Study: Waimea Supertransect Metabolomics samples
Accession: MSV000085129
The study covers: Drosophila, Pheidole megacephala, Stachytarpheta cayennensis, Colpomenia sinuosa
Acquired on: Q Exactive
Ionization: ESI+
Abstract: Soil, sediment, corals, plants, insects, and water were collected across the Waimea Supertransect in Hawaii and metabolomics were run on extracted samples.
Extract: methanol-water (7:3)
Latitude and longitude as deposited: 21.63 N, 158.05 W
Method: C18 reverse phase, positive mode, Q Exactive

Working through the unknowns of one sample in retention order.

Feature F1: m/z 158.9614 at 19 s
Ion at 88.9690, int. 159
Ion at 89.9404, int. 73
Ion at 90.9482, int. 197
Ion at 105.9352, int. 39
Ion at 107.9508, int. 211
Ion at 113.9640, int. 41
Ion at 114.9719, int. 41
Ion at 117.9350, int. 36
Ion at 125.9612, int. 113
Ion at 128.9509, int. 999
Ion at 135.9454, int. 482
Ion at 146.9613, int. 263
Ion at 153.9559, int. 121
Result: Likely inorganic or metal-containing ion.

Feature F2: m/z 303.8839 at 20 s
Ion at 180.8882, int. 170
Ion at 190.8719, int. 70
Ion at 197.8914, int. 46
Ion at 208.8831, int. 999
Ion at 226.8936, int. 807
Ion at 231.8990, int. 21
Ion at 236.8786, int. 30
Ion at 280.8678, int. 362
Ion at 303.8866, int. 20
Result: Likely inorganic or metal-containing ion.

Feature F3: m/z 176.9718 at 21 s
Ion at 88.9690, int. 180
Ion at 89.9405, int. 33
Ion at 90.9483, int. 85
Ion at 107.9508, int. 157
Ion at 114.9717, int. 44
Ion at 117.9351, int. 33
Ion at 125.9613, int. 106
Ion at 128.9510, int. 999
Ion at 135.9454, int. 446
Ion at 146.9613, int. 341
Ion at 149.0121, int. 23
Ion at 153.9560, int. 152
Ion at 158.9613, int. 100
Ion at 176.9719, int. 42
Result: Likely inorganic or metal-containing ion.

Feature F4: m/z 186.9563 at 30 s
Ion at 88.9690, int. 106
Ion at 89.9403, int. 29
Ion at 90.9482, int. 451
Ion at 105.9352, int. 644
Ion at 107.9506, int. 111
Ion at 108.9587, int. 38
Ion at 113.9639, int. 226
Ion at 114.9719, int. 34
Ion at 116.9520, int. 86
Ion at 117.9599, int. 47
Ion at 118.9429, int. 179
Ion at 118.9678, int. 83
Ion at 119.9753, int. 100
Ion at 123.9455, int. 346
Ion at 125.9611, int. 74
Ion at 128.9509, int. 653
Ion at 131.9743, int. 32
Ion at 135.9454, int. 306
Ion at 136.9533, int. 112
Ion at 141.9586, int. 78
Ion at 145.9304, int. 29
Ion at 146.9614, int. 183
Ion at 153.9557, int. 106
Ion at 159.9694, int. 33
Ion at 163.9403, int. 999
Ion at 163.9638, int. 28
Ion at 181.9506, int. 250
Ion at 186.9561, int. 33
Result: Likely inorganic or metal-containing ion.

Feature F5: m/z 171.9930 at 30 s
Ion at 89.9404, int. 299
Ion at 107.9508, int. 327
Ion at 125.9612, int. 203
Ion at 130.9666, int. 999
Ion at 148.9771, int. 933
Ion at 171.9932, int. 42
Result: Likely inorganic or metal-containing ion.

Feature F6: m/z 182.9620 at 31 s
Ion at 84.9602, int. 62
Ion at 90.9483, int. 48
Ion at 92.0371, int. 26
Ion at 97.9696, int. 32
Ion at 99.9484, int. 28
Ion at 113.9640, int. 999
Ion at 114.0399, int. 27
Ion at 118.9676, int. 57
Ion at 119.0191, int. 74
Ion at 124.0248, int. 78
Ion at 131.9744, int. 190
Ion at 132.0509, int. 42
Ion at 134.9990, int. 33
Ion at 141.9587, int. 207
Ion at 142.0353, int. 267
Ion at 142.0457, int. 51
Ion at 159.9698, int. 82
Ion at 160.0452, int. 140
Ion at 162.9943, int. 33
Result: Likely inorganic or metal-containing ion. A better scan would help confirm this.

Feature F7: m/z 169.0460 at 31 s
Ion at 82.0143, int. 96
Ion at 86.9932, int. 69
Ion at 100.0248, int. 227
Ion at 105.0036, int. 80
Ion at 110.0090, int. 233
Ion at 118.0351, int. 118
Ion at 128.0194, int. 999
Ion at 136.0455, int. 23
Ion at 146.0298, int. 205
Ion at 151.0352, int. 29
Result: Likely magnesium adduct ion: MgC5H9N2O3+.

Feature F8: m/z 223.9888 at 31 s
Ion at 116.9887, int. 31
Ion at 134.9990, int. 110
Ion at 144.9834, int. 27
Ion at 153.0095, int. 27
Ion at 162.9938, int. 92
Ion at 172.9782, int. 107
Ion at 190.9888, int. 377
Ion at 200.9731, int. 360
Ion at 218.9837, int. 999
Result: Likely metal adduct ion.

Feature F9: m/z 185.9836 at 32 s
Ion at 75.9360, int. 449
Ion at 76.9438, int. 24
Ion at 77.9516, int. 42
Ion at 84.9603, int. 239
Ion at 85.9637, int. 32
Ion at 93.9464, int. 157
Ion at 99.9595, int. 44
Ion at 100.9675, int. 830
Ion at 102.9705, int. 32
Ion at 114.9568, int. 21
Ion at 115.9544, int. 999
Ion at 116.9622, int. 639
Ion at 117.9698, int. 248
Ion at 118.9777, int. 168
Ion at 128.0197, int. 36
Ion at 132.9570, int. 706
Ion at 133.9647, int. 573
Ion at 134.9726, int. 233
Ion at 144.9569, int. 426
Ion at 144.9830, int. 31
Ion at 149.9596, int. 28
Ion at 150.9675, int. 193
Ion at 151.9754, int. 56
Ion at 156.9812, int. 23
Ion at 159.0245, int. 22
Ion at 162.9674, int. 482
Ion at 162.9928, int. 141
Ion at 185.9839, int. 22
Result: Likely inorganic or metal-containing ion.

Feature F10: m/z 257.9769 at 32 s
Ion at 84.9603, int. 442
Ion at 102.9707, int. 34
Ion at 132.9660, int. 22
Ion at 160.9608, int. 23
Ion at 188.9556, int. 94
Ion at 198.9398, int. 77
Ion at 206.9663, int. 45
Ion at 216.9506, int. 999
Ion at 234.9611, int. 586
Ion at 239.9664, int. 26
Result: Likely inorganic or metal-containing ion.

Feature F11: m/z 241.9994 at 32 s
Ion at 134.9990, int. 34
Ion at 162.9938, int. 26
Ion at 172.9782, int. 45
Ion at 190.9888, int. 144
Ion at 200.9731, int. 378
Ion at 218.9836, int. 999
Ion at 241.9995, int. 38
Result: Likely inorganic or metal-containing ion.

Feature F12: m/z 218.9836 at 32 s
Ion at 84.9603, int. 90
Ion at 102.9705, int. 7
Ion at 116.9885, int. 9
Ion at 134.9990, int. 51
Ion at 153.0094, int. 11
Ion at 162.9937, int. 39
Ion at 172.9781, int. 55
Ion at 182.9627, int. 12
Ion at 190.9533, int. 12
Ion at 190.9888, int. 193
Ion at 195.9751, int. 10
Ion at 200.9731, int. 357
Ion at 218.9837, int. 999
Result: Likely inorganic or metal-containing ion. A better scan would help confirm this.

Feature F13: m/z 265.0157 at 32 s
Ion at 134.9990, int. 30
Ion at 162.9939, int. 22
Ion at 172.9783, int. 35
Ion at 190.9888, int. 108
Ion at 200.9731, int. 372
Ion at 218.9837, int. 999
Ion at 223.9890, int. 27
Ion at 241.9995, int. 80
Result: Likely metal adduct ion.

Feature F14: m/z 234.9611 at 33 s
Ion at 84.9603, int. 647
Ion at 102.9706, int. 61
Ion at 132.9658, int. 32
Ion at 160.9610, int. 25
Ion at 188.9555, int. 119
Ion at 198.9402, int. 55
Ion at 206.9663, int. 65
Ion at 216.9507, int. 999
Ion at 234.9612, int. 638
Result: Likely inorganic or metal-containing ion.

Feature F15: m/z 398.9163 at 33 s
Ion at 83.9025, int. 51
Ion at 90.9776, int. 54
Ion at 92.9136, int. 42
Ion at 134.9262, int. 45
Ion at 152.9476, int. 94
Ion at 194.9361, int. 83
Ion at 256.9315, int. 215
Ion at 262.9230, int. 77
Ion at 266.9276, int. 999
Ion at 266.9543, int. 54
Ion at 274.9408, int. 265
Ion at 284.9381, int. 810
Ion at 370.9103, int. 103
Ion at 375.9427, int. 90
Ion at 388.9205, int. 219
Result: Likely inorganic or metal-containing ion.

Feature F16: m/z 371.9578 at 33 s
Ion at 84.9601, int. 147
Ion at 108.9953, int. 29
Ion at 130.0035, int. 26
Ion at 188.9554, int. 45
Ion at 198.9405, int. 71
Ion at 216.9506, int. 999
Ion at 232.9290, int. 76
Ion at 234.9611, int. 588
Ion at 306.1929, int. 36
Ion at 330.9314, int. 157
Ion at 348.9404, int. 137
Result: Likely inorganic or metal-containing ion.

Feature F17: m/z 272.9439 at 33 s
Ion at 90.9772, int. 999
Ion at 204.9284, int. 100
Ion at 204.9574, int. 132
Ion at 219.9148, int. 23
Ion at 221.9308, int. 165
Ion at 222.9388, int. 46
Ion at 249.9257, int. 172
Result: Likely inorganic or metal-containing ion.

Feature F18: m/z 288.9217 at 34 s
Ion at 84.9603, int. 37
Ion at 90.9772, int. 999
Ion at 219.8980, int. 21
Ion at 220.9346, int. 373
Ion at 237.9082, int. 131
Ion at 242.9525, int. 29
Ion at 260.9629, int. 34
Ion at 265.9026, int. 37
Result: Likely inorganic or metal-containing ion.

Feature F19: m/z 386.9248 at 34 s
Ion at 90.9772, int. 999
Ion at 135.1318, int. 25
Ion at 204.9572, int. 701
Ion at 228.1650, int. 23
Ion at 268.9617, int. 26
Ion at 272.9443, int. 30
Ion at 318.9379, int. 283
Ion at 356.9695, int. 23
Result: Likely inorganic or metal-containing ion.
